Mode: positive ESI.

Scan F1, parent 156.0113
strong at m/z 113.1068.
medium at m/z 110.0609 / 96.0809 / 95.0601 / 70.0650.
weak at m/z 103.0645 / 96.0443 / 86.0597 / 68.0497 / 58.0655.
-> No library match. No confident formula. Small ions: 96.0443 C5H6NO+, 68.0497 C4H6N+. It comes off at 498 s.

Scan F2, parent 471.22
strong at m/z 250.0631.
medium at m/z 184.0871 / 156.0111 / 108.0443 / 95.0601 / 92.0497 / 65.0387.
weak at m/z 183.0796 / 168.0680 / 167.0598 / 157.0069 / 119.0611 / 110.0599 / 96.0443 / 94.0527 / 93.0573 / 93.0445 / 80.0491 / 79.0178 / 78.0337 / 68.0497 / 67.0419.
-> Tentative composition C26H32NO7+. What was isolated is the M+1 isotope of that ion. It comes off at 498 s.

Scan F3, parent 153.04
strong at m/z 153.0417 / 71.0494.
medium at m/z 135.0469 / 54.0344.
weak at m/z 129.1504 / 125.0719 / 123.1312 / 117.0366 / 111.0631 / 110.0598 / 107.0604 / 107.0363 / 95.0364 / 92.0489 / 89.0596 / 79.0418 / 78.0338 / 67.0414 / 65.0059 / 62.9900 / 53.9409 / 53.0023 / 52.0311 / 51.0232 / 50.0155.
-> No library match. No confident formula. It comes off at 499 s.

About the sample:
Source: Homo sapiens
Acquired on: Q Exactive
Preparation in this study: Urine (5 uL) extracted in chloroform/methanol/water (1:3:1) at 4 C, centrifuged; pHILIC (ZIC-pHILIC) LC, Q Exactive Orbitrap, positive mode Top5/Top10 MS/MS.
Material: urine
Smoking: NonSmoker
Clinical group: resistant hypertension patients
Extract: chloroform/methanol/water (1:3:1)
Method: pHILIC, Q Exactive, positive mode MS/MS
Data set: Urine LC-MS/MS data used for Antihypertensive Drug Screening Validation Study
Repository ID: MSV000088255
